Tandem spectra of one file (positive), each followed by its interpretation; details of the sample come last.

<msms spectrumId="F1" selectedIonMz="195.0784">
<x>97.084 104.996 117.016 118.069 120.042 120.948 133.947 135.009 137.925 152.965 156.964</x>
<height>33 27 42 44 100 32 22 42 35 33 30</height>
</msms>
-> Tentatively 4-Aminohippuric acid, Nc1ccc(C(=O)NCC(=O)O)cc1 (C9H10N2O3, [M+H]+). Some main peaks are unassigned, so the spectrum may be mixed. RT = 0.8 min

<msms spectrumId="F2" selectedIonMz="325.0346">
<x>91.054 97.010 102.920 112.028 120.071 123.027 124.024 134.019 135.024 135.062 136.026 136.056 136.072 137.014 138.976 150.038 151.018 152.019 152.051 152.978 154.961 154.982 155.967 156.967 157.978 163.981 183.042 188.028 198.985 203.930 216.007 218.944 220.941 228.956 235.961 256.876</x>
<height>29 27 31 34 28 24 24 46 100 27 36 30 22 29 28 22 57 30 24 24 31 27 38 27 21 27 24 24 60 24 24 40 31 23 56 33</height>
<ion>"C7H7+" "C5H5S+" "" "" "" "C7H7S+" "C3H10NS2+" "" "C8H7S+" "" "" "" "" "" "" "C8H8NS+" "C3H7N2O3S+" "C4H10NOS2+" "C8H10NS+" "C2H5N2O2S2+" "" "C3H7O3S2+" "" "" "" "" "C4H11N2O4S+" "" "C3H7N2O4S2+" "" "" "" "" "C7H5N2OS3+ loss of C3H12O3" "" ""</ion>
</msms>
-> [M+H]+ of C10H16N2O4S3, probably Dorzolamide, CCNC1CC(C)S(=O)(=O)c2sc(S(N)(=O)=O)cc21. (p = 0.79). RT = 1.6 min.
Candidates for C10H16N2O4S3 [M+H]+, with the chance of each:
  Dorzolamide, CCNC1CC(C)S(=O)(=O)c2sc(S(N)(=O)=O)cc21 79%
  CCNC1CC(C)S(=O)(=O)c2scc(S(N)(=O)=O)c21 4%
  CCNC1CC(C)S(=O)(=O)c2sc(SOON)cc21 4%
  something else 13%

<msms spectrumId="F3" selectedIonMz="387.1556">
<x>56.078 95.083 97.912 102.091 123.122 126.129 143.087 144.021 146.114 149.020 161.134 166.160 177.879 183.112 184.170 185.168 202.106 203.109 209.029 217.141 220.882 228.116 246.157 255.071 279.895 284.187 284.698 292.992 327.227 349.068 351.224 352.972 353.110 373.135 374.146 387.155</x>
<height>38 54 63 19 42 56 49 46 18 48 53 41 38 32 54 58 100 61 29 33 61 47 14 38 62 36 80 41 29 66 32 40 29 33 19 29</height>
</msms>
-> Best ion formula, uncertain: C21H27N2OS2+. This scan alone may not settle the call. Some main peaks are unassigned, so the spectrum may be mixed. RT = 2.9 min

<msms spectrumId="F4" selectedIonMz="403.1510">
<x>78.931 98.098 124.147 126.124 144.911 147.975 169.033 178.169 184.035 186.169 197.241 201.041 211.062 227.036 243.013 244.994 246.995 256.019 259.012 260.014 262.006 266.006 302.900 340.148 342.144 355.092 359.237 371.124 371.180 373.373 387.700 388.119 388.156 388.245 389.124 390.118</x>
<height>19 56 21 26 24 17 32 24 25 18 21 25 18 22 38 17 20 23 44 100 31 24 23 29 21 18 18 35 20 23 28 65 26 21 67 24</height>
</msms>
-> Best ion formula, uncertain: C21H27N2O2S2+. Some main peaks are unassigned, so the spectrum may be mixed. RT = 3.2 min

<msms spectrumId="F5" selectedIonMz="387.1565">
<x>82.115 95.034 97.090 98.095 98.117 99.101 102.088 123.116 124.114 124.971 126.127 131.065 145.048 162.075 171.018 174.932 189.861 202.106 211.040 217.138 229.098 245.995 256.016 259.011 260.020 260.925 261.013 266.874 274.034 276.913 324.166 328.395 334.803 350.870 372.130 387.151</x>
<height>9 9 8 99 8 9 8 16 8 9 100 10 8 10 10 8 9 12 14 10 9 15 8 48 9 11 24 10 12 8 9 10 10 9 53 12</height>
<ion>"" "" "" "C6H12N+" "" "" "" "C9H15+" "" "" "C8H16N+" "C5H11N2S+" "" "" "" "" "" "" "" "C10H21N2OS+" "" "" "" "" "C13H10NOS2+" "" "C12H9N2OS2+" "" "C14H12NOS2+" "" "" "" "" "" "" "precursor"</ion>
</msms>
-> Tentatively mesoridazine, CN1CCCCC1CCN1c2ccccc2Sc2ccc([S+](C)[O-])cc21 (C21H26N2OS2, [M+H]+). (p = 0.57). RT = 3.5 min.
Candidates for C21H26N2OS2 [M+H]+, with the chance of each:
  mesoridazine, CN1CCCCC1CCN1c2ccccc2Sc2ccc([S+](C)[O-])cc21 57%
  CSc1ccc2c(c1)N(CCC1CCCCN1C)c1ccccc1[S+]2[O-] 24%
  something else 19%

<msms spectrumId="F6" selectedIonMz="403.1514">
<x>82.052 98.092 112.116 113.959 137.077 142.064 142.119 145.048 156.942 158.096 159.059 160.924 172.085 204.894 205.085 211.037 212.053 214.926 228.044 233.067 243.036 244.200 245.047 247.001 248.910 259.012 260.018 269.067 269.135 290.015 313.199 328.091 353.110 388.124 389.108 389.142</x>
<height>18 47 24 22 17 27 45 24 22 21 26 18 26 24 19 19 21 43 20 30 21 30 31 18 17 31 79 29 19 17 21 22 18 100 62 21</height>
<ion>"" "" "" "" "" "C10H8N+" "" "" "" "C11H12N+" "C6H11N2OS+" "" "" "" "" "C9H11N2S2+" "C13H10NS+" "" "" "C10H17O2S2+" "" "" "C14H13S2+" "C11H7N2OS2+" "" "" "C13H10NOS2+" "C13H17O2S2+" "" "" "" "" "C20H21N2S2+ loss of CH6O2" "" "" ""</ion>
</msms>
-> Tentatively Sulforidazine, CN1CCCCC1CCN1c2ccccc2Sc2ccc(S(C)(=O)=O)cc21 (C21H26N2O2S2, [M+H]+). This scan alone may not settle the call. (p = 0.53). RT = 4.0 min.
Candidates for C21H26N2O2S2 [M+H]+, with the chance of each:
  Sulforidazine, CN1CCCCC1CCN1c2ccccc2Sc2ccc(S(C)(=O)=O)cc21 53%
  CSc1ccc2c(c1)N(CCC1CCCCN1C)c1ccccc1S2(=O)=O 7%
  CN1CCCCC1CCN1c2ccccc2S(=O)c2ccc(S(C)=O)cc21 3%
  something else 37%

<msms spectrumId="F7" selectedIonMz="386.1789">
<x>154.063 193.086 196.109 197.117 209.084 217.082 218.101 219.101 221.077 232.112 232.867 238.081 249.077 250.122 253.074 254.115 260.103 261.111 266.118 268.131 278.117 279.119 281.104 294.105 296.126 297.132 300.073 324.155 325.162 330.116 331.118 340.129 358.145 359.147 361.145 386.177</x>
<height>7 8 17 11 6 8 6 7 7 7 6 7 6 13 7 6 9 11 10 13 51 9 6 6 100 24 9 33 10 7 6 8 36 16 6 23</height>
<ion>"C11H8N+" "C11H13O3+" "" "C11H17O3+" "" "" "C13H16NS+" "C13H15O3+" "" "C17H14N+" "" "" "" "C17H16NO+" "" "C16H16NO2+" "" "" "" "C17H18NO2+" "C18H16NO2+" "" "" "" "C18H18NO3+ loss of C4H10S" "" "" "C20H22NO3+ loss of C2H6S" "C21H25OS+ loss of CH3NO2" "C18H20NO3S+ loss of C4H8" "" "" "C20H24NO3S+ loss of C2H4" "" "" "precursor"</ion>
</msms>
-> Tentatively CCCc1nc(-c2ccccc2)c(C(=O)OCC)c(CC)c1C(=O)SCC or a related isomer (C22H27NO3S, [M+H]+). (p = 0.51). RT = 6.9 min.
Candidates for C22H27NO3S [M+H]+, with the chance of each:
  CCCc1c(C(=O)SCC)c(CC)nc(-c2ccccc2)c1C(=O)OCC 11%
  CCCc1nc(-c2ccccc2)c(C(=O)OCC)c(CC)c1C(=O)SCC 9%
  something else 80%

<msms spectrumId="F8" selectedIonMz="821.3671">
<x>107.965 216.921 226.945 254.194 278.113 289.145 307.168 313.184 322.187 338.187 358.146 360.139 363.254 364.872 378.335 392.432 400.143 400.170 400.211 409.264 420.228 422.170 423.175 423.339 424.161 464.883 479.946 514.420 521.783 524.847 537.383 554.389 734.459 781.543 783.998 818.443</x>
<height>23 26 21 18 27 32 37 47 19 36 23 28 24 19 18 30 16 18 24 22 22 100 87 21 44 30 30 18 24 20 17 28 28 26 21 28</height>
<ion>"" "C4H2NaO5S2+" "" "C15H28NS+" "C16H17NNaO2+" "" "" "C17H29O3S+" "C15H32NO2S2+" "" "" "" "" "" "" "" "" "" "" "" "" "" "" "" "" "" "" "" "" "" "" "" "" "" "" ""</ion>
</msms>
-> [2M+Na]+ of C23H29NO3S, probably CCCOC(=O)c1c(-c2ccccc2)nc(CC)c(C(=O)SCC)c1CCC. This ion alone may not settle the call. (p = 0.75). RT = 7.2 min

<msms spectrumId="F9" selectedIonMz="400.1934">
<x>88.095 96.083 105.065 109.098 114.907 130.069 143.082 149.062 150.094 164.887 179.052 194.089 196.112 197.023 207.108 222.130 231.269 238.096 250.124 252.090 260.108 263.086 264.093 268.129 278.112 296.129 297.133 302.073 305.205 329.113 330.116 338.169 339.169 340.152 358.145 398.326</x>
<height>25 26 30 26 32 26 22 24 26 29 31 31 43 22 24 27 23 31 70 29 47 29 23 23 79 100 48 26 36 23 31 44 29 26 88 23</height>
<ion>"" "" "" "" "" "C6H12NS+" "" "C6H13O2S+" "C6H16NOS+" "" "C10H11OS+" "" "C14H14N+" "" "" "C13H20NS+" "" "" "" "" "C15H18NOS+" "" "" "" "" "" "" "" "" "" "C18H20NO3S+ loss of C5H10" "" "" "" "C20H24NO3S+ loss of C3H6" ""</ion>
</msms>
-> [M+H]+ of C23H29NO3S, probably CCCOC(=O)c1c(-c2ccccc2)nc(CC)c(C(=O)SCC)c1CCC. Likely class: Pyridines and derivatives. (p = 0.79). RT = 8.0 min.
Candidates, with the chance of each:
  CCCOC(=O)c1c(-c2ccccc2)nc(CC)c(C(=O)SCC)c1CCC as [M+H]+ 79%
  CCCOC(=O)c1c(CC)c(C(=O)SCC)c(CC)[n+](C)c1-c1ccccc1 as [M]+ 8%
  something else 13%

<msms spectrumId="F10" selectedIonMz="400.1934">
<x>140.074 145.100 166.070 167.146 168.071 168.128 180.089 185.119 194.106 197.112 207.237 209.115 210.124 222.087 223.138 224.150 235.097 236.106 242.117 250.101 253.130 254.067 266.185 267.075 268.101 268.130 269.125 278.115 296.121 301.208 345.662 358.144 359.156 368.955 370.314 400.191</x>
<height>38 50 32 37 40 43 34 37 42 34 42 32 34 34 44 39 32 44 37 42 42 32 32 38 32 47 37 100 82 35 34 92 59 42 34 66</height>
<ion>"" "C11H13+" "C9H12NS+" "" "" "" "" "" "" "" "" "C12H17O3+" "" "" "" "" "" "C16H14NO+" "C15H16NO2+" "" "" "" "" "" "C13H18NO3S+" "C17H18NO2+" "" "C18H16NO2+" "" "" "" "C20H24NO3S+ loss of C3H6" "" "" "" "precursor"</ion>
</msms>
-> Tentatively CCCOC(=O)c1c(-c2ccccc2)nc(CC)c(C(=O)SCC)c1CCC or a related isomer (C23H29NO3S, [M+H]+). (p = 0.58). RT = 8.9 min.
Candidates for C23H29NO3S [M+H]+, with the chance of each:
  CCCOC(=O)c1c(-c2ccccc2)nc(CC)c(C(=O)SCC)c1CCC 43%
  something else 57%

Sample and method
Instrument: maXis
Run type: standard
Extract: methanol
Dose: 10 µM
Data set: NIH Pharmacologically Active Library
Repository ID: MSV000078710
